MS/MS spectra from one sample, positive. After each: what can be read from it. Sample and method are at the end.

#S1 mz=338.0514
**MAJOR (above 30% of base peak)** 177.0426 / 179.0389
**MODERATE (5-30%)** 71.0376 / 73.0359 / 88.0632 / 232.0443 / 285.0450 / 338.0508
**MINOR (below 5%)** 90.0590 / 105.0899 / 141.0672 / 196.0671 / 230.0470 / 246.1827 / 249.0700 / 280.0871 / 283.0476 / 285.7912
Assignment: Likely inorganic or metal-containing ion. A better scan would help confirm this. Confidence 0.67. Eluted at 0.4 min.

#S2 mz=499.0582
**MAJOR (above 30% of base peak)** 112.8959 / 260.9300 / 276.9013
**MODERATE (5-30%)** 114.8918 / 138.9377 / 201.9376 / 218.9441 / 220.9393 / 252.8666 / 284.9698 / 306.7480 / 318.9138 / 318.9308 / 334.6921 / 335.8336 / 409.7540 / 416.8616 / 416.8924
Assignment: Likely inorganic or metal-containing ion. Confidence 0.65. Eluted at 0.4 min.

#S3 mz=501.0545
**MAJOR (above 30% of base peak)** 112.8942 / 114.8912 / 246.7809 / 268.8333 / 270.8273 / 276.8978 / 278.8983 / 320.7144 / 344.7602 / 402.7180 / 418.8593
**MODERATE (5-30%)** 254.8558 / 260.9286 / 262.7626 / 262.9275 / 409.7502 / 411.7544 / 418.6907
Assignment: Likely inorganic or metal-containing ion. Confidence 0.80. Eluted at 0.4 min.

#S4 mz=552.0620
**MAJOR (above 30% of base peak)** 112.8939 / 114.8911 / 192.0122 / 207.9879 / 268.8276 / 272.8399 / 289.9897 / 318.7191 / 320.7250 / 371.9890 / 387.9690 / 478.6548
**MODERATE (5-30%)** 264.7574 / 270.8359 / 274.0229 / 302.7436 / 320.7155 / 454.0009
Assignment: Likely inorganic or metal-containing ion. Confidence 0.65. Eluted at 0.4 min.

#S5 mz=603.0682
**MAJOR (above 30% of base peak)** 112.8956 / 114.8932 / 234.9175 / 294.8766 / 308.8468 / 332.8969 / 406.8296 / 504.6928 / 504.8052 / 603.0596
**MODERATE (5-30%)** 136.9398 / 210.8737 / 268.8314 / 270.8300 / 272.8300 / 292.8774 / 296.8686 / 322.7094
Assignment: Likely inorganic or metal-containing ion. Confidence 0.80. Eluted at 0.4 min.

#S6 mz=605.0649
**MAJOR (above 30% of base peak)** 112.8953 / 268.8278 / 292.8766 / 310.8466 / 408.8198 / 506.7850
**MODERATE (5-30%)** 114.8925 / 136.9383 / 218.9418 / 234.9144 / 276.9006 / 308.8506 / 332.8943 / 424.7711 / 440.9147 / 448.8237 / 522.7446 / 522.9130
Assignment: Likely inorganic or metal-containing ion. Confidence 0.80. Eluted at 0.4 min.

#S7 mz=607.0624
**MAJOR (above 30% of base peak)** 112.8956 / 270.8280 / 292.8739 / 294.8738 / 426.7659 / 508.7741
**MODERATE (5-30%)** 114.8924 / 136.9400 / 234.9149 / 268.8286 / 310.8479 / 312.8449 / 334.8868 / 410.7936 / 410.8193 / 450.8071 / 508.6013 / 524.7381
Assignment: Likely inorganic or metal-containing ion. Confidence 0.80. Eluted at 0.4 min.

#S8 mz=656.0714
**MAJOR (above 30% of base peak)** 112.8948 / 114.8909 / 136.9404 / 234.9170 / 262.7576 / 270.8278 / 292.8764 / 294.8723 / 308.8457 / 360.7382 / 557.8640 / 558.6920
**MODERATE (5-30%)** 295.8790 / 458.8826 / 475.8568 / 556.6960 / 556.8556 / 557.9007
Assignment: Likely inorganic or metal-containing ion. Confidence 0.80. Eluted at 0.4 min.

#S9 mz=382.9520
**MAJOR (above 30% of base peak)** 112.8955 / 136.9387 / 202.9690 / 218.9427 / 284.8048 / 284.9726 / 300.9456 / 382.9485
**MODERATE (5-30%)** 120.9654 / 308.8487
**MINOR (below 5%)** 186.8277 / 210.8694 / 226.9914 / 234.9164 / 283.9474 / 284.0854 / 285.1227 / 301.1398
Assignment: Likely inorganic or metal-containing ion. Confidence 0.80. Eluted at 0.4 min.

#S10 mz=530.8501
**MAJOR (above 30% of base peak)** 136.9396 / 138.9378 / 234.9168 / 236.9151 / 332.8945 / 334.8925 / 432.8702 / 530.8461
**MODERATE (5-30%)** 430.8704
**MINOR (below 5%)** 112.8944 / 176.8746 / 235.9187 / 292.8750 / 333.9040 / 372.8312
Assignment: Likely inorganic or metal-containing ion. Confidence 0.80. Eluted at 0.4 min.

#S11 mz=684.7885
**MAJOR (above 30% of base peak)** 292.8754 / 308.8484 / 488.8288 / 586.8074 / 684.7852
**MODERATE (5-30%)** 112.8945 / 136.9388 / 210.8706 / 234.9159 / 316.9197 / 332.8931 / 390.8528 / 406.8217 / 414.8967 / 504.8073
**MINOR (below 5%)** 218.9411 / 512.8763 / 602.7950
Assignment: Likely inorganic or metal-containing ion. Confidence 0.80. Eluted at 0.4 min.

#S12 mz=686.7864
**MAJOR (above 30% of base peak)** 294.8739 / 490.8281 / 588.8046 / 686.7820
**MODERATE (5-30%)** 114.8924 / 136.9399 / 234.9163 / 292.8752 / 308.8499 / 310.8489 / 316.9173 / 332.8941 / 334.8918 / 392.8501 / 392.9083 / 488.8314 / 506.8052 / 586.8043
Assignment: Likely inorganic or metal-containing ion. Confidence 0.80. Eluted at 0.4 min.

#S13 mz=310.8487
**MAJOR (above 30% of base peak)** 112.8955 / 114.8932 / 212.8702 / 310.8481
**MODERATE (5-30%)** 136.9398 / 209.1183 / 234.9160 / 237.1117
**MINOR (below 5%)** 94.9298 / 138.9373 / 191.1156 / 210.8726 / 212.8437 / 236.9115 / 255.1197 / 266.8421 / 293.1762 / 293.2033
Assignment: Likely inorganic or metal-containing ion. Confidence 0.80. Eluted at 0.4 min.

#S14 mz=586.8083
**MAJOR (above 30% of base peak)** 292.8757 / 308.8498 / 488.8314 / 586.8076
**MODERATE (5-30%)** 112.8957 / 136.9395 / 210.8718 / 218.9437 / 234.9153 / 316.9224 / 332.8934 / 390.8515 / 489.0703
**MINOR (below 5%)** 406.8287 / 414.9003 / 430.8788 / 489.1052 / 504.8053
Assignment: Likely inorganic or metal-containing ion. Confidence 0.80. Eluted at 0.5 min.

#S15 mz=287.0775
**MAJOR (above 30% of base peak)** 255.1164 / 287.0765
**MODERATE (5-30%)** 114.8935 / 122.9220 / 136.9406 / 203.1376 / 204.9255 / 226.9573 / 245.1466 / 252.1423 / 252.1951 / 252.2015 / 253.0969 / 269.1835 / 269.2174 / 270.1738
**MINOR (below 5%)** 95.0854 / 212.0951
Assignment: Low-mass fragments fit 95.0854 C7H11+. Eluted at 0.5 min.

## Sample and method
Organism or sample type: Mus musculus
Strain: C57BL/6
Time: 24 weeks of age
Material: sciatic nerve
Treatment: high-fat diet
Project: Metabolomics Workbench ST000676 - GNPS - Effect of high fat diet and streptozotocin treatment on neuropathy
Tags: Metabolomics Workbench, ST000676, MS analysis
